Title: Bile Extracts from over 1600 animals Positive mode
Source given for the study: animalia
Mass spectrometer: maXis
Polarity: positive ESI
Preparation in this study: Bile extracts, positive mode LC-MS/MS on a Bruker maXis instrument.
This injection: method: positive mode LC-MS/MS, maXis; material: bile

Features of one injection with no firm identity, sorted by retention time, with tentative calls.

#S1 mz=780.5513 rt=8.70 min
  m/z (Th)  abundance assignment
   125.001          3
   146.982         45 C2H5NaO4P+
   164.992          3
   184.074        100
   185.076          6
   200.949          4
   226.953          3
   575.498          8
   576.497          4
   597.485         18
   598.490          6
   721.477         11 C39H71NaO8P+ (C3H9N lost)
   722.460          5
   778.547          3
Best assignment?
Tentative composition C42H80NNaO8P+.

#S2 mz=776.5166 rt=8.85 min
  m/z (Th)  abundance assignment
   146.981         47
   184.072        100 C5H15NO4P+
   185.077          7
   200.952         16
   226.949         10
   575.491          7
   593.450         24
   594.456          7
   597.483         15
   598.484          7
   717.441          7
   718.455          7
   721.460         10
   776.518          8 C44H75NO8P+ precursor
What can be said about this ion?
Likely formula C44H74NO8P ([M+H]+, ion C44H75NO8P+). Class: Glycerophospholipids. A better scan would help confirm this.

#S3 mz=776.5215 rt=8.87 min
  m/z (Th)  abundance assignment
   146.980         35
   184.073        100 C5H15NO4P+
   200.952         18
   226.949         10
   285.243          5 C17H33O3+
   336.927          6
   571.473          6 C37H63O4+
   575.470          6
   575.503          6 C37H67O4+
   593.457         28
   594.451         12
   597.486         16
   717.449         12 C41H66O8P+ (C3H9N lost)
   721.474         16 C41H70O8P+ (C3H5N lost)
Identity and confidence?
Tentative composition C44H75NO8P+.

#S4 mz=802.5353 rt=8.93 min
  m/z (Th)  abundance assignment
   146.980         28
   158.959          6
   184.073        100 C5H15NO4P+
   185.053          7
   200.950         14
   216.908          6
   226.949         35
   270.972          6
   362.926          8
   617.460          5 C41H61O4+
   619.476         12 C41H63O4+
   743.494          5 C44H72O7P+ (C2H5NO lost)
   745.476          6 C43H70O8P+ (C3H7N lost)
   802.539          8 C46H77NO8P+ precursor
What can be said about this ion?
Tentative composition C46H77NO8P+. Class: Glycerophospholipids.

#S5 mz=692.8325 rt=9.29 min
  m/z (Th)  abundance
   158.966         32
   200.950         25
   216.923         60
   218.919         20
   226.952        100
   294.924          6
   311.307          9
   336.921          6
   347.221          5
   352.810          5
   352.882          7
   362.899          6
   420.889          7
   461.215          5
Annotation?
Likely inorganic or metal-containing ion.

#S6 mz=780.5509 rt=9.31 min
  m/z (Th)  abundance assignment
   146.981         15
   158.962          4
   184.074        100
   185.077          9
   200.957          5
   216.920         12
   226.952          9
   575.502          3
   593.466          4 C36H66O4P+
   594.448          5 C31H65NO7P+
   595.460          5
   597.484          7
   598.490          5 C35H69NO4P+
   721.477          7 C41H70O8P+ (C3H9N lost)
Annotation?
Likely formula C44H78NO8P ([M+H]+, ion C44H79NO8P+). Class: Glycerophospholipids.

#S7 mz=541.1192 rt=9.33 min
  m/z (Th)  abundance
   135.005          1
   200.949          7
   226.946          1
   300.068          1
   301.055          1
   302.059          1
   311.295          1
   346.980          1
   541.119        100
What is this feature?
Likely siloxane background ion. A better scan would help confirm this.

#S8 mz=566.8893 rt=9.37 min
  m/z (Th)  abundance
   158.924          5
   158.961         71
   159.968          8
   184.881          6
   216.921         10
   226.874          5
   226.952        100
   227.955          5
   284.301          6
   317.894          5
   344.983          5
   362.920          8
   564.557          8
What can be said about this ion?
Likely salt cluster ion: C8O8F12Na5+.
